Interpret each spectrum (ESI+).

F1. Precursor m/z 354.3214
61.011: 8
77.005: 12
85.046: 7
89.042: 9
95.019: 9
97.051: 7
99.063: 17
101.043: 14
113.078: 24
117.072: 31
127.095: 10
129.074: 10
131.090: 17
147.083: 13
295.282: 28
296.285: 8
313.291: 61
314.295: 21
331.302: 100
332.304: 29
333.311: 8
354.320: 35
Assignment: By mass alone: 97.051 C3H5N4+. tR 778 s.

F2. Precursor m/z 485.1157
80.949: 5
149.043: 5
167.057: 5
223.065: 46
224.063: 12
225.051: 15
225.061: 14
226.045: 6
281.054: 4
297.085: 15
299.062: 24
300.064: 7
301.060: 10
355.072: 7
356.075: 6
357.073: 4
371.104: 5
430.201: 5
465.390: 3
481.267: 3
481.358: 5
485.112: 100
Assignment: Reads as siloxane background ion. Confidence 0.95. tR 786 s.

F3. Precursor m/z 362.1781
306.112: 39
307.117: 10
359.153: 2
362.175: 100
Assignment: Tentative formulas, best first: C23H24NO3+ 0.67. tR 787 s.

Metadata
Mass spectrometer: Maxis II HD Bruker q-TOF
Material: NIH natural products library plate 15
Method: filtering window 10 Da
Project: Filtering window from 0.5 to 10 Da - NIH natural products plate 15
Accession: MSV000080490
